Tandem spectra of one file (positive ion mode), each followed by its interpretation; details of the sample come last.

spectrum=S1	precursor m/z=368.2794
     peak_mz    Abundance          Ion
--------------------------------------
     85.0278          100    C4H5O2+
    368.2786           62  precursor
    144.1027           48
    189.1639           24    C14H21+
    133.1024           17
    207.1739           17   C14H23O+
    107.0838           17
    109.1008           17     C8H13+
     95.0843           14     C7H11+
    147.1172           11    C11H15+
    163.1479           10    C12H19+
    137.0972           10
     93.0710           10
    102.0895            8
Assignment: Composition C21H38NO4+; not identified further. A better scan would help confirm this. RT 2.9 min.

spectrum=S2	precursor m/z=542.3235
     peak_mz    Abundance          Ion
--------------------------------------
    184.0726          100 C5H15NO4P+
    104.1060           36   C5H14NO+
    481.2294           16
    542.3271           12  precursor
    124.9973           10
    131.0845            7    C10H11+
    146.9819            6
    159.1187            5
     86.0968            5    C5H12N+
    285.1922            5
    474.2255            5
    133.1031            5
    120.0827            5
    299.1917            5
Assignment: Likely the lipid LPC 20:5 (C28H48NO7P, [M+H]+). RT 3.2 min.

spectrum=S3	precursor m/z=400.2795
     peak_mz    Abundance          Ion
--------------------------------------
    133.0599          100  C4H9N2O3+
    173.0551           55  C6H9N2O4+
    211.2019           39
     87.0540           18   C3H7N2O+
     95.0873           17
    127.0506           17  C5H7N2O2+
    324.2862           14
     91.0453           13
    102.0553           13   C4H8NO2+
    181.1126           13
    100.9598           12
    268.2259           12 C16H30NO2+
     84.0775           11
    161.1274           11 C7H17N2O2+
Assignment: Ion formula probably C20H38N3O5+. RT 3.3 min.
Structure candidates for C20H37N3O5 [M+H]+, most likely first: CCCCCCCCCCCCCC(=O)NCC(=O)NC(CC(N)=O)C(=O)O: 0.40 | none of these: 0.60

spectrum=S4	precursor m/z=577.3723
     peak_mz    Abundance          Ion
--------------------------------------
    383.3299          100   C27H43O+
    141.0179           61    C6H5O4+
    384.3330           37
    401.3387           32  C27H45O2+
    257.1888           26   C18H25O+
    271.2049           23   C19H27O+
    365.3188           21    C27H41+
     97.0627           18
    229.1594           17
    253.1937           17    C19H25+
    147.1152           15
    239.1792           14    C18H23+
    184.0734           14  C9H12O4+•
    109.0635           13     C7H9O+
Assignment: C33H53O8+; most likely C33H52O8 as [M+H]+. No structure assigned. Class: Steroids and steroid derivatives. RT 3.5 min.

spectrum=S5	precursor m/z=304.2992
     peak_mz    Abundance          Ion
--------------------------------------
    212.2362          100 C14H30N+ (C7H8 lost)
     91.0539           73      C7H7+
    304.2980           46  precursor
    213.2413           19
     92.0563            9
    284.2972            4
    254.2803            4
     91.0097            2
    223.9891            2
    274.0356            2
    256.0260            2
Assignment: [M]+ of C21H38N; a weak lead is Benzododecinium, CCCCCCCCCCCC[N+](C)(C)Cc1ccccc1 or something close to it. Class: Benzene and substituted derivatives. A better scan would help confirm this. RT 3.6 min.
Structure candidates for C21H38N [M]+, most likely first: Benzododecinium, CCCCCCCCCCCC[N+](C)(C)Cc1ccccc1: 0.54 | none of these: 0.46

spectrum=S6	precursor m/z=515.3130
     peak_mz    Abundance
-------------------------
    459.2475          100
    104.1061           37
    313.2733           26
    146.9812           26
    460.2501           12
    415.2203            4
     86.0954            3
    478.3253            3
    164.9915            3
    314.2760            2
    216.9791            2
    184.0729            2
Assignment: Neutral losses: C4H8 to 459.2475. Low-mass fragments fit 104.1061 C5H14NO+. Commonly read as 104.1061 (choline), though other structures fit. RT 3.6 min.

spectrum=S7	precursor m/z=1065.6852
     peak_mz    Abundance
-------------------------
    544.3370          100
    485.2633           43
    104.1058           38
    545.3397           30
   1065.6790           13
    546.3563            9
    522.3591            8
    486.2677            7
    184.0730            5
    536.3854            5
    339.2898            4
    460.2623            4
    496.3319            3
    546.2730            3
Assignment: Composition C52H104N2NaO14P2+; not identified further. Some main peaks are unassigned, so the spectrum may be mixed. RT 3.8 min.

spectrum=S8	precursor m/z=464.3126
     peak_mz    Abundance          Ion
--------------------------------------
    292.2985          100   C20H38N+
    310.3098           30  C20H40NO+
    293.3034           22
    155.0067           10
    327.2938            9
    464.3112            8  precursor
    173.0232            7
    390.2759            7 C20H41NO4P+ (C3H6O2 lost)
     81.0709            7
     95.0912            6
    193.1191            6
    201.1650            6
     86.0963            5    C5H12N+
     98.9844            5     H4O4P+
Assignment: Likely the lipid LPE O-18:2 (C23H46NO6P, [M+H]+). A better scan would help confirm this. RT 3.9 min.

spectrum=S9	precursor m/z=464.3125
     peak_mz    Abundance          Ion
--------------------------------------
    292.2982          100   C20H38N+
    310.3074           48
    293.3031           25
    155.0122           18
    464.3177           10
    311.3117            9
    390.2759            9 C20H41NO4P+ (C3H6O2 lost)
     98.9811            8
    446.3040            7 C23H45NO5P+ (H2O lost)
    311.2811            6
    186.0203            6
    194.1867            6
    246.1240            6 C11H21NO3P+
    294.3075            6
Assignment: A weak lead: LPE O-18:2, C23H46NO6P, [M+H]+. A better scan would help confirm this. RT 3.9 min.

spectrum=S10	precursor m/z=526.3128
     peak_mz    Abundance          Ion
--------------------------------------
    184.0730          100 C5H15NO4P+
    341.3036           44  C21H41O3+
    342.3067           12
    124.9988           10   C2H6O4P+
    173.0211            8  C3H10O6P+
    185.0766            8
    155.0102            6   C3H8O5P+
    354.3009            5 C21H40NO3+
     98.9843            5     H4O4P+
     86.0955            4    C5H12N+
    267.2668            4
    104.1057            3
     97.1012            3
    465.2325            2
Assignment: A weak lead: LPS 18:0, C24H48NO9P, [M+H]+. RT 4.1 min.

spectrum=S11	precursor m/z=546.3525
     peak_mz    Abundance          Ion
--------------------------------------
    487.2782          100 C23H45NaO7P+ (C3H9N lost)
    146.9810           36 C2H5NaO4P+
    184.0730           35
    341.3030           28  C21H41O3+
    104.1059           20   C5H14NO+
    546.3470           19  precursor
    488.2832           15
    342.3124           10
    485.2633           10
    461.2608           10 C21H43NaO7P+ (C5H11N lost)
    443.2508            9 C21H41NaO6P+
    339.2822            8
     86.0946            7
    164.9949            7
Assignment: A weak lead: LPC 18:0, C26H54NO7P, [M+Na]+. RT 4.1 min.

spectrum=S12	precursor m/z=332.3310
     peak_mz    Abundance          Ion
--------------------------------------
    240.2670          100 C16H34N+ (C7H8 lost)
     91.0535           72      C7H7+
    332.3304           69  precursor
    241.2725           17
    119.0836            8
     92.0572            6
    149.0599            5
    184.0789            5
    286.1784            4
    104.0506            3
     93.0623            3
    236.8806            3
    143.0264            3
    267.1652            3
Assignment: Composition C23H42N+; not identified further. Class: Benzene and substituted derivatives. A better scan would help confirm this. RT 4.2 min.

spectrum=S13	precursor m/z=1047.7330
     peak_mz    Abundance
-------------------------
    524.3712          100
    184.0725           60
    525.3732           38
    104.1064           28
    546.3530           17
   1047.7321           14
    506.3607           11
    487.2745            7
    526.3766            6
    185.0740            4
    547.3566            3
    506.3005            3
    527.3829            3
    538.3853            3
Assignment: Composition C52H109N2O14P2+; not identified further. Some main peaks are unassigned, so the spectrum may be mixed. RT 4.2 min.

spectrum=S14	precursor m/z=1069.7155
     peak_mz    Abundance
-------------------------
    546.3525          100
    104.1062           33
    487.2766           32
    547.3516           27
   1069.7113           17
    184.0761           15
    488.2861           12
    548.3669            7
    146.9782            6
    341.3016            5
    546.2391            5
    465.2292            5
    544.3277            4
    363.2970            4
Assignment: Composition C52H108N2NaO14P2+; not identified further. Some main peaks are unassigned, so the spectrum may be mixed. RT 4.2 min.

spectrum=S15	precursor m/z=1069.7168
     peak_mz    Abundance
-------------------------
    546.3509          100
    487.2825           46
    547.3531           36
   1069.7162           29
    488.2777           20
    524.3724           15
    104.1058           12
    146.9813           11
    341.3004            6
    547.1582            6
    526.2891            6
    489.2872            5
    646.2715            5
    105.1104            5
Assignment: Composition C52H108N2NaO14P2+; not identified further. Some main peaks are unassigned, so the spectrum may be mixed. RT 4.3 min.

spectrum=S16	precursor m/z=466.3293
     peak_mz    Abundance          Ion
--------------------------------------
    294.3146          100   C20H40N+
    312.3228           22
    295.3174           15
    466.3310           11  precursor
    155.0113           10
    296.3214           10
    156.9623            9
    184.0723            8 C5H15NO4P+
    159.1097            8
    313.3157            6
    337.2559            6
    437.2002            6
    448.3102            6
     98.9843            6     H4O4P+
Assignment: C23H49NO6P+; most likely C23H48NO6P as [M+H]+. No structure assigned. Class: Glycerophospholipids. A better scan would help confirm this. RT 4.3 min.

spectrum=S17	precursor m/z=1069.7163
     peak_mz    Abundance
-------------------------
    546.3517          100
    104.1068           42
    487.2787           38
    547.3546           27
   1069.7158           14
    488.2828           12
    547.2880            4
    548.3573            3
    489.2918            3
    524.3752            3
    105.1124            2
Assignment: Composition C52H108N2NaO14P2+; not identified further. Some main peaks are unassigned, so the spectrum may be mixed. RT 4.4 min.

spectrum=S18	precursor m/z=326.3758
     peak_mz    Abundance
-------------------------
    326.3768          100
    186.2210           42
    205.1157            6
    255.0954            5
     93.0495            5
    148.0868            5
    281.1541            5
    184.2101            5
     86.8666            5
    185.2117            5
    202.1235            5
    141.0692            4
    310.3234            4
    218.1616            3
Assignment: Composition C22H48N+; not identified further. A better scan would help confirm this. RT 4.4 min.

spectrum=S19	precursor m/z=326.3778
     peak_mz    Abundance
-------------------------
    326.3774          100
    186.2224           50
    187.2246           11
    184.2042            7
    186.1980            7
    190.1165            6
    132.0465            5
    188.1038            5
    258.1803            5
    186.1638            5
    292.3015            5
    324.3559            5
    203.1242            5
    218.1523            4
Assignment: Ion formula probably C22H48N+. RT 4.4 min.

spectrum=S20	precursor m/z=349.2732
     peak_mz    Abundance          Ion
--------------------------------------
    179.1418          100   C12H19O+
    123.0777           17
    180.1454           15
    193.1583           12   C13H21O+
    109.0641            9     C7H9O+
    124.0836            6
    121.0985            5
    293.2153            5
    185.1033            5
     97.0997            4
    109.0970            4
     97.0624            4
    135.0761            4
     81.0630            4
Assignment: Composition C22H37O3+; not identified further. A better scan would help confirm this. RT 4.5 min.
Structure candidates for C22H36O3 [M+H]+, most likely first: CCCC=Cc1oc(CCCCCCCCCCC(=O)O)c(C)c1C: 0.19 | 12,15-Epoxy-13,14-dimethyleicosa-10,12,14-trienoic acid, CCCCCc1oc(C=CCCCCCCCCC(=O)O)c(C)c1C: 0.17 | none of these: 0.64

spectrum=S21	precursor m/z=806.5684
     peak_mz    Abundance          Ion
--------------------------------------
    184.0720          100 C5H15NO4P+
    415.2172           11
    185.0748           10
    104.1098            9
    416.2241            5
    146.9830            5   C4H4O4P+
    621.4792            4
    187.1055            4
    240.1066            4
    102.0895            4
    203.0050            4
    601.5081            4
    310.1717            3
     86.0986            3
Assignment: Likely the lipid PC 38:6 (C46H80NO8P, [M+H]+). RT 4.5 min.

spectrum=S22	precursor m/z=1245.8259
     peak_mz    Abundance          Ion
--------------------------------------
    165.0905          100  C10H13O2+
    429.3708           37  C29H49O2+
    166.0942           17
    430.3744            9
    431.3815            6
    159.0293            6    C6H7O5+
    204.0805            6
    366.1396            5
    141.0175            3
    645.3938            3
    221.1568            3
    341.1192            3
    180.1064            3
    144.0891            3
Assignment: Ion formula probably C70H117O18+. RT 4.7 min.

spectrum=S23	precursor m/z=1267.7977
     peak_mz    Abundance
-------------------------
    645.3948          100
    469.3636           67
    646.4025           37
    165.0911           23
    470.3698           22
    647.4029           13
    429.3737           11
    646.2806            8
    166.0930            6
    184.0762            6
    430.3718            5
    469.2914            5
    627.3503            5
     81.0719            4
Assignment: Composition C70H116NaO18+; not identified further. Some main peaks are unassigned, so the spectrum may be mixed. RT 4.7 min.

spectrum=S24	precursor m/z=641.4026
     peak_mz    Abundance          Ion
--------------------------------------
    165.0905          100  C10H13O2+
    465.3714           46
    469.3609           24 C29H50NaO3+
    466.3716           20
    159.0267           11  C4H8NaO5+
    263.1540           11
    147.0780           11  C8H12NaO+
    427.3691           10
    609.1917           10
    641.3990           10
    144.0675           10
    217.0312           10 C6H10NaO7+
    403.2577           10 C26H36NaO2+
    291.1960            9  C18H27O3+
Assignment: Composition C36H58NaO8+; not identified further. A better scan would help confirm this. RT 4.9 min.

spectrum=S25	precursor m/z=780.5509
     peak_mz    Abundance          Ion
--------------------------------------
    184.0728          100
    146.9804           32 C2H5NaO4P+
    597.4814           11
    780.5535           10  precursor
    575.5086           10
    721.4675            7
    185.0775            7
    722.4827            7
    164.9940            6
    598.4882            5 C33H70NNaO4P+
    577.5134            5 C35H70NaO4+
    719.4600            4
    599.4918            4
    573.4869            4
Assignment: Ion formula probably C42H80NNaO8P+. Class: Glycerophospholipids. RT 5.1 min.

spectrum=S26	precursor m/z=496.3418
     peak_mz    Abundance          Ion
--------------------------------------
    184.0729          100 C5H15NO4P+
    322.3406           35
    104.1034           25
    124.9990           13   C2H6O4P+
    140.0588           12
    184.0454           12
    105.1157           11
    111.1178           11
    143.1059           10   C8H15O2+
    341.3495            9
    478.3273            9 C24H49NO6P+ (H2O lost)
    463.3305            9
    453.2825            8
     91.0587            8
Assignment: Ion formula probably C24H51NO7P+. Class: Glycerophospholipids. RT 5.1 min.

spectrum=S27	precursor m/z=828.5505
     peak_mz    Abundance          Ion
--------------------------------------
    184.0731          100
    645.4823           61
    646.4889           49
    146.9814           46 C2H5NaO4P+
    828.5388           42  precursor
    769.4836           39
    770.4786           22 C43H72NaO8P+•
    465.2364           16
    771.4864           15 C43H73NaO8P+ (C3H7N lost)
    645.4274           12
    441.2269           11
     98.1030           11
     93.0725           11
    513.2443           11
Assignment: Ion formula probably C46H80NNaO8P+. Class: Glycerophospholipids. RT 5.7 min.

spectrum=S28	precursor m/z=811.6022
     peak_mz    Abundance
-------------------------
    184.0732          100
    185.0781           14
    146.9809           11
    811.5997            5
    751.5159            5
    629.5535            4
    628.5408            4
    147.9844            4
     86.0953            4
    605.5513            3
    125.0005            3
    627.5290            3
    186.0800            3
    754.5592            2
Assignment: Likely the lipid PC 38:4 (C46H84NO8P, [M+H]+). What was isolated is the M+1 isotope of that ion. RT 5.9 min.

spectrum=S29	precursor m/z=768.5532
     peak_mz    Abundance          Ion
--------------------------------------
    184.0733          100 C5H15NO4P+
    146.9806           52
    585.4826           16  C38H65O4+
    709.4828           14
    563.5046           12
     86.0976           10
    586.4933           10
    707.4705            9
    768.5518            9  precursor
    164.9910            8
    564.4998            8 C35H66NO4+
    711.5253            7
    146.9487            6
    584.4860            6
Assignment: C43H79NO8P+; most likely C43H78NO8P as [M+H]+. No structure assigned. Class: Glycerophospholipids. A better scan would help confirm this. RT 6.1 min.

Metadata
Organism: Mus musculus
MS platform: impact
Run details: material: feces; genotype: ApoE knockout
Project: ApoE-Knockout Mice Hypoxia Antibiotics
Repository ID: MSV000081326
